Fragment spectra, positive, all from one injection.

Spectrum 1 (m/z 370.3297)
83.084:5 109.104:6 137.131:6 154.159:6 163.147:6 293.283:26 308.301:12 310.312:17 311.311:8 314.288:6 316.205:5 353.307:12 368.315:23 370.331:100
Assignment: Low-mass fragments fit 163.147 C12H19+, 154.159 C10H20N+, 137.131 C10H17+. Observed at 6.4 min.

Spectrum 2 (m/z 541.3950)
101.095:5[C6H13O+] 115.073:7 117.090:100[C6H13O2+] 118.094:6 175.131:77[C9H19O3+] 176.136:6 233.174:37[C12H25O4+] 234.175:5 291.216:17[C15H31O5+] 349.255:6[C18H37O6+] 367.270:9 541.394:51[C27H57O10+ (precursor)]
Assignment: Likely PPG (9), CC(O)COC(C)COC(C)COC(C)COC(C)COC(C)COC(C)COC(C)COC(C)CO (C27H56O10, [M+H]+). Observed at 6.4 min.
Possible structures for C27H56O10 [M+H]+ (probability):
  0.82 PPG (9), CC(O)COC(C)COC(C)COC(C)COC(C)COC(C)COC(C)COC(C)COC(C)CO
  0.18 not listed

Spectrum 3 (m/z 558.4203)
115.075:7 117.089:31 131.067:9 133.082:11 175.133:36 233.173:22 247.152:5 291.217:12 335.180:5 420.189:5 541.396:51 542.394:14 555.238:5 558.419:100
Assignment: Tentative composition C27H60NO10+. Observed at 6.4 min.

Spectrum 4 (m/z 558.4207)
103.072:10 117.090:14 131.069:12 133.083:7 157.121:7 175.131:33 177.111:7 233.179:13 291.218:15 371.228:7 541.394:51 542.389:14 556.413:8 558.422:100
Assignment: Low-mass fragments fit 131.069 C6H11O3+, 117.090 C6H13O2+. Observed at 6.4 min.

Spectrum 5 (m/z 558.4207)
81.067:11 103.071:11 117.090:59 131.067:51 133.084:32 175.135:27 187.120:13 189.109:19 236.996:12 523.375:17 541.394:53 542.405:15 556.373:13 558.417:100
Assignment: Tentative composition C27H60NO10+. Another ion of the same compound would help confirm this. Observed at 6.5 min.

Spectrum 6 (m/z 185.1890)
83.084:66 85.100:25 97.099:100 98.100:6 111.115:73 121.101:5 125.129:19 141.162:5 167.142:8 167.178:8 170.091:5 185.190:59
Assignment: Low-mass fragments fit 167.178 C12H23+. Observed at 6.5 min.

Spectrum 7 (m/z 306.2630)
117.090:5[C6H13O2+] 133.063:4 145.121:100[C8H17O2+] 146.126:13 173.152:11[C10H21O2+] 217.179:12 275.132:4 287.162:4 289.239:43 290.240:10 306.265:15
Assignment: Tentative composition C16H36NO4+. Observed at 6.5 min.

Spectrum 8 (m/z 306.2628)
145.121:100[C8H17O2+] 146.127:7 173.153:5[C10H21O2+] 217.176:8 289.236:43[C16H33O4+ loss of NH3] 290.241:17 306.263:8[C16H36NO4+ (precursor)]
Assignment: Tentative composition C16H36NO4+. This scan alone may not settle the call. Observed at 6.5 min.

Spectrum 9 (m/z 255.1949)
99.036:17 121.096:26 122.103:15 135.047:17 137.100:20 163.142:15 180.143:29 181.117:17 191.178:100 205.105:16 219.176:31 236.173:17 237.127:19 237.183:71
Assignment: Composition C15H27O3+; not identified further. Much of the strong signal is not assigned to this ion. Observed at 6.5 min.

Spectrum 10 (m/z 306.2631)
115.111:10[C7H15O+] 117.088:5 145.121:100[C8H17O2+] 146.125:11 173.155:13 217.178:9[C12H25O3+ loss of C4H11NO] 289.236:33[C16H33O4+ loss of NH3] 290.240:5 306.263:7[C16H36NO4+ (precursor)]
Assignment: Tentative composition C16H36NO4+. Observed at 6.5 min.

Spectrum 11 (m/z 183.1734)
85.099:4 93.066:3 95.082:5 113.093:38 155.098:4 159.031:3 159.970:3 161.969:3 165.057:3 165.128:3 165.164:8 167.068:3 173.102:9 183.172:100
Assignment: No confident match or formula. Observed at 6.5 min.

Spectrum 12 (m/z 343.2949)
183.175:5 240.231:100[C15H30NO+] 241.232:12 343.296:20[C19H39N2O3+ (precursor)]
Assignment: Composition C19H39N2O3+; not identified further. This scan alone may not settle the call. Observed at 6.5 min.

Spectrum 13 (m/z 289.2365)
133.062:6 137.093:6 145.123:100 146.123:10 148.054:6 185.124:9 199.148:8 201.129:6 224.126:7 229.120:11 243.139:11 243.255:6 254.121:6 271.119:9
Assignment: Composition C16H33O4+; not identified further. This scan alone may not settle the call. Observed at 6.5 min.

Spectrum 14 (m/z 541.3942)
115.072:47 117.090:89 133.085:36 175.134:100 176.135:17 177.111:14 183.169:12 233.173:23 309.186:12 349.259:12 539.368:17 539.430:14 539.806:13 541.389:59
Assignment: Composition C27H57O10+; not identified further. Observed at 6.5 min.

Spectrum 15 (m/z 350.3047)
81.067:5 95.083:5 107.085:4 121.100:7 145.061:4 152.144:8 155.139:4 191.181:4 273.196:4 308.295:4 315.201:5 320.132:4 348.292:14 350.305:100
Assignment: Low-mass fragments fit 107.085 C8H11+. Observed at 6.5 min.

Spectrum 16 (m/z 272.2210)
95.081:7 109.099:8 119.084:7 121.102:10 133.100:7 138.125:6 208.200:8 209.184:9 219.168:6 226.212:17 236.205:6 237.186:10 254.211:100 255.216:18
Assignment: Composition C15H30NO3+; not identified further. Observed at 6.5 min.

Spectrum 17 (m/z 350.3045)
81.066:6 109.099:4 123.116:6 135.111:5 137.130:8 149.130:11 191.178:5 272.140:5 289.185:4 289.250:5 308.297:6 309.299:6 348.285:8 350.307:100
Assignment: Low-mass fragments fit 135.111 C5H15N2O2+, 123.116 C9H15+. Observed at 6.6 min.

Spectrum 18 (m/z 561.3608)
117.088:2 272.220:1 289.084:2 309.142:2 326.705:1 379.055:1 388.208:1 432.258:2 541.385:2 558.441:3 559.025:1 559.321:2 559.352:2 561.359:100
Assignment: Tentative composition C27H54NaO10+. Another ion of the same compound would help confirm this. Observed at 6.6 min.

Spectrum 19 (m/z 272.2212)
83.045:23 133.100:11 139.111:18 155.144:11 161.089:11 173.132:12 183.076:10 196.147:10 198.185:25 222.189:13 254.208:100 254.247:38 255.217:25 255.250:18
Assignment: Composition C15H30NO3+; not identified further. Observed at 6.6 min.

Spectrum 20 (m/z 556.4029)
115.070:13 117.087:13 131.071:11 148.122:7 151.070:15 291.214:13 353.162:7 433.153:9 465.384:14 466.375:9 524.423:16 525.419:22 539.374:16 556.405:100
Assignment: Neutral losses: NH3 to 539.374. Observed at 6.6 min.

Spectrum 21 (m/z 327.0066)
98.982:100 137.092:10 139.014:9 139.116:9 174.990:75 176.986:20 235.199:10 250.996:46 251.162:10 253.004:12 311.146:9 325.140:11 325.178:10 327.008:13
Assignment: Tentative composition C9H19Cl3O4P+. Observed at 6.6 min.

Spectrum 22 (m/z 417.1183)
149.022:7[C8H5O3+] 163.037:34[C9H7O3+] 164.040:6 193.047:18 207.064:100[C11H11O4+] 208.068:7 237.073:50[C12H13O5+] 238.082:8 373.093:42 374.098:8 399.103:20[C21H19O8+ loss of H2O] 400.106:7 415.231:8 415.256:8
Assignment: [M+H]+ of C21H20O9; best candidate, uncertain: COC(=O)c1ccc(C(=O)OCCOC(=O)c2ccc(C(=O)OCCO)cc2)cc1. Observed at 6.6 min.
Possible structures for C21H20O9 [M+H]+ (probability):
  0.61 COC(=O)c1ccc(C(=O)OCCOC(=O)c2ccc(C(=O)OCCO)cc2)cc1
  0.39 not listed

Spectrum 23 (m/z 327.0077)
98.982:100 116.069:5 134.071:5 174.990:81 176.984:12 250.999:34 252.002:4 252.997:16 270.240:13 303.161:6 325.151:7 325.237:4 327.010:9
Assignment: Composition C9H19Cl3O4P+; not identified further. This scan alone may not settle the call. Much of the strong signal is not assigned to this ion. Observed at 6.6 min.

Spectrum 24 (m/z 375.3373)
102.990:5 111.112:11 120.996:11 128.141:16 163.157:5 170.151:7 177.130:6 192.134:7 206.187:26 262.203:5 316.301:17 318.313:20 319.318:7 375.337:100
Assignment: Not annotated. Observed at 6.6 min.

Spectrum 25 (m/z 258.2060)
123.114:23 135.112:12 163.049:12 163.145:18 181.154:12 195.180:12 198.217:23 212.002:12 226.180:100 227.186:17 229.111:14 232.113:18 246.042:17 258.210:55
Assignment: No confident match or formula. Observed at 6.6 min.

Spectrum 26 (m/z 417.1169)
149.022:11[C8H5O3+] 163.037:16[C9H7O3+] 193.048:33[C10H9O4+] 194.050:4 207.064:100[C11H11O4+] 208.067:9 237.074:56[C12H13O5+] 238.079:5 355.080:4[C19H15O7+ loss of C2H6O2] 373.093:27 374.094:8 385.092:6 399.105:20[C21H19O8+ loss of H2O] 415.237:12
Assignment: [M+H]+ of C21H20O9; best candidate, uncertain: COC(=O)c1ccc(C(=O)OCCOC(=O)c2ccc(C(=O)OCCO)cc2)cc1. Observed at 6.6 min.
Possible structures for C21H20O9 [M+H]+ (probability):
  0.62 COC(=O)c1ccc(C(=O)OCCOC(=O)c2ccc(C(=O)OCCO)cc2)cc1
  0.38 not listed

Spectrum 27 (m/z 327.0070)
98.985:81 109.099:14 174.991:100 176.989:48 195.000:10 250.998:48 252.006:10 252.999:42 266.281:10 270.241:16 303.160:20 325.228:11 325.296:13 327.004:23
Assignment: Composition C9H19Cl3O4P+; not identified further. Observed at 6.6 min.

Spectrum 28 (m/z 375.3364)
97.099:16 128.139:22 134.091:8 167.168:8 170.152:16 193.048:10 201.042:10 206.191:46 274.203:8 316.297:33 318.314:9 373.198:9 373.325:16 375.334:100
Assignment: Not annotated. Observed at 6.7 min.

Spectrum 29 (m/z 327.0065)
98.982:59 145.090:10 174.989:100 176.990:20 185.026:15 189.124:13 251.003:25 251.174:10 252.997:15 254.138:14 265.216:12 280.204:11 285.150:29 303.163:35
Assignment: Tentative composition C9H19Cl3O4P+. Much of the strong signal is not assigned to this ion. Observed at 6.7 min.

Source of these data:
Species named by the depositors: Sediment community
Mass spectrometer: maXis
Run details: method: maXis; material: sediment extract
Dataset: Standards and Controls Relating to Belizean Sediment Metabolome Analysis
